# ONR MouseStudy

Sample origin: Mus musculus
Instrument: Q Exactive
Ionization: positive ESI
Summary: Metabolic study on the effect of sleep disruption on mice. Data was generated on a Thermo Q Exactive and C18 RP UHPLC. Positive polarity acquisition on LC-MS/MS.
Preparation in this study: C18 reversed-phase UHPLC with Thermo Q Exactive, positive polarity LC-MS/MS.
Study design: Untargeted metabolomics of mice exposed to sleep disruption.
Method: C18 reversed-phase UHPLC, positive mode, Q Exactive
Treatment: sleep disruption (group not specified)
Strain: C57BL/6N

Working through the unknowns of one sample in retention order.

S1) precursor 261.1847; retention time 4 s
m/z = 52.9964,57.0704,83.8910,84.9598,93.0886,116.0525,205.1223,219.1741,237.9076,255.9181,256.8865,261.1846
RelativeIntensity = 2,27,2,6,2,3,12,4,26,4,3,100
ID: Best ion formula, uncertain: C17H25O2+. This scan alone may not settle the call.

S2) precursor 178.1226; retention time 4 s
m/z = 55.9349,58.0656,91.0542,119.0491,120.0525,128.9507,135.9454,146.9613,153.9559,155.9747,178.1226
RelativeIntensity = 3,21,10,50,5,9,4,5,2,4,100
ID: [M]+ of C11H16NO; a weak lead is trimethyl(phenacyl)azanium, C[N+](C)(C)CC(=O)c1ccccc1 or something close to it.
Ranked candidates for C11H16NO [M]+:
  44% trimethyl(phenacyl)azanium, C[N+](C)(C)CC(=O)c1ccccc1
  56% other

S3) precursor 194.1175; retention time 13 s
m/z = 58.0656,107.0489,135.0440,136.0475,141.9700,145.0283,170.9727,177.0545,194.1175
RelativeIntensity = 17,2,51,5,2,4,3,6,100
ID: Fragments: 135.0440 C8H7O2+, 107.0489 C7H7O+, 58.0656 C3H8N+. [M]+ of C11H16NO2; best candidate, uncertain: (4-carboxyphenyl)methyl-trimethylazanium, C[N+](C)(C)Cc1ccc(C(=O)O)cc1.
Ranked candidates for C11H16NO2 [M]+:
  55% (4-carboxyphenyl)methyl-trimethylazanium, C[N+](C)(C)Cc1ccc(C(=O)O)cc1
  6% (3-carboxyphenyl)methyl-trimethylazanium, C[N+](C)(C)Cc1cccc(C(=O)O)c1
  39% other

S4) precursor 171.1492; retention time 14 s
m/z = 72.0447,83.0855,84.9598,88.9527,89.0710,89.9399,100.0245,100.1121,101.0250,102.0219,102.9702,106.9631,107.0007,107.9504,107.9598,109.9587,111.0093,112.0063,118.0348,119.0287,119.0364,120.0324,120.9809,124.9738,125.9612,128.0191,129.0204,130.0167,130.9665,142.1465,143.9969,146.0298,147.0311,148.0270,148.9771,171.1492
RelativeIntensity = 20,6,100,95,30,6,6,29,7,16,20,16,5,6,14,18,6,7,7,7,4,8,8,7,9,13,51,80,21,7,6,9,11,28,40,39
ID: The ion is C9H19N2O+. This scan alone may not settle the call. Some main peaks are unassigned, so the spectrum may be mixed.

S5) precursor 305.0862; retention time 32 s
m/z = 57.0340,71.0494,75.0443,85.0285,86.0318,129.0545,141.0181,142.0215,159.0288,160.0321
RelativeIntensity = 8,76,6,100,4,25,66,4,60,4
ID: Likely formula C12H16O9 ([M+H]+, ion C12H17O9+).

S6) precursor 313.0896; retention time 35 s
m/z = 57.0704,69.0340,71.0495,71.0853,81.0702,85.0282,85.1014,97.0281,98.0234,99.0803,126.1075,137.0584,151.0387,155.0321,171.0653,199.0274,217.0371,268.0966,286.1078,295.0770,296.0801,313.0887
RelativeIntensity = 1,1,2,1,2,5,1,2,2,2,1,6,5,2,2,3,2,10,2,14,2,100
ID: Best ion formula, uncertain: C12H18NaO8+.

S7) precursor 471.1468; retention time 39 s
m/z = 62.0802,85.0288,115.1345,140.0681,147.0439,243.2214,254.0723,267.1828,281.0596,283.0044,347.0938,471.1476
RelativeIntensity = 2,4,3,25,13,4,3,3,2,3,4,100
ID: The ion is C19H28NaO12+. This scan alone may not settle the call.

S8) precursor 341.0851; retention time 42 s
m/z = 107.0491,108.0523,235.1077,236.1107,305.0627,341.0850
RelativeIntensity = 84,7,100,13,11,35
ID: Best ion formula, uncertain: C13H18NaO9+. This scan alone may not settle the call.

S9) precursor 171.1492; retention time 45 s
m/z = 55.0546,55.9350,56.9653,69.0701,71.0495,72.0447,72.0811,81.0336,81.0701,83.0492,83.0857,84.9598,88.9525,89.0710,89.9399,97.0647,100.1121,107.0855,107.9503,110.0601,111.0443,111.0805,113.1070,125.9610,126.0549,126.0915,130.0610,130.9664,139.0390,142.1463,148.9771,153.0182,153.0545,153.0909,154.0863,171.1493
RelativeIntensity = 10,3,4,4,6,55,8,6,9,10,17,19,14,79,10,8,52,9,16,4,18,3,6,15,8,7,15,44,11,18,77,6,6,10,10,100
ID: Fragment formulas: 89.0710 C3H9N2O+, 72.0447 C3H6NO+. Likely formula C9H18N2O ([M+H]+, ion C9H19N2O+).

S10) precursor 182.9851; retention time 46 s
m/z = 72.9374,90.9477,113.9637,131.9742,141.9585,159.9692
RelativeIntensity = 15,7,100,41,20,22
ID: Reads as inorganic or metal-containing ion.

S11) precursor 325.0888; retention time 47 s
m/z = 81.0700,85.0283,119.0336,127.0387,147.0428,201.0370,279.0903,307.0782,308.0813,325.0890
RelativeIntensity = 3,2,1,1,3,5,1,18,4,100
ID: Best ion formula, uncertain: C13H18NaO8+.

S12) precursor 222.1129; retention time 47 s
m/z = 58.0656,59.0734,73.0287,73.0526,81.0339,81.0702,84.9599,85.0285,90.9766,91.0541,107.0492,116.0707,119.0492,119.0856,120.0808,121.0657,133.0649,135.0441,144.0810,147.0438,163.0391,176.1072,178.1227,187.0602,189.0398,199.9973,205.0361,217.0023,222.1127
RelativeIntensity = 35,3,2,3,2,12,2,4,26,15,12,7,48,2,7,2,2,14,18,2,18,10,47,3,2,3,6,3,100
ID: Peaks explained: 178.1227 C11H16NO+, 163.0391 C9H7O3+, 144.0810 C10H10N+, 119.0492 C8H7O+, 91.0541 C7H7+, 58.0656 C3H8N+. Likely formula C12H15NO3 ([M+H]+, ion C12H16NO3+).

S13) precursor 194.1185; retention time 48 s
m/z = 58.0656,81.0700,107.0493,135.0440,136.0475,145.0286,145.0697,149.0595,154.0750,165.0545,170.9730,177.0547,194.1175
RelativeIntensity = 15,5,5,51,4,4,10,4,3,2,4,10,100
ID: Fragment formulas: 135.0440 C8H7O2+, 58.0656 C3H8N+. Best ion formula, uncertain: C11H16NO2+.

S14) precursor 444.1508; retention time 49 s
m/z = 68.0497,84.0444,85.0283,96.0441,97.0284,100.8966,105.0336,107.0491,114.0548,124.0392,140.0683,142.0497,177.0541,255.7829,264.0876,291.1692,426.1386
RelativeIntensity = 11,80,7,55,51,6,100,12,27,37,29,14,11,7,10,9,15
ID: Best ion formula, uncertain: C19H26NO11+.

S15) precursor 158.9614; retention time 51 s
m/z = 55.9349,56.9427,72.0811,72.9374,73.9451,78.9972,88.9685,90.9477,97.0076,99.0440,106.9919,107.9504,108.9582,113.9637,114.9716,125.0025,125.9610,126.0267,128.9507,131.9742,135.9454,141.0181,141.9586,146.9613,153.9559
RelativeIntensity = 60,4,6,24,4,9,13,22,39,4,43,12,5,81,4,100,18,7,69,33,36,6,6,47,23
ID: Reads as inorganic or metal-containing ion.

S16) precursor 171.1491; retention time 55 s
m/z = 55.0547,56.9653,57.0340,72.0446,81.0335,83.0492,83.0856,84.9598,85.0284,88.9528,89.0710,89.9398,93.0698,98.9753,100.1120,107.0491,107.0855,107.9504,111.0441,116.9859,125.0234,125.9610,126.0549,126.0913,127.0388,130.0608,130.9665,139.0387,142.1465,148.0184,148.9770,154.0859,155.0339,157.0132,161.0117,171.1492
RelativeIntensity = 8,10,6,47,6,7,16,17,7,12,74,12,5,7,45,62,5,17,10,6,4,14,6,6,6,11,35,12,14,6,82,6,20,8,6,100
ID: Peaks explained: 100.1120 C6H14N+, 89.0710 C3H9N2O+, 83.0856 C6H11+, 72.0446 C3H6NO+. Best ion formula, uncertain: C9H19N2O+.
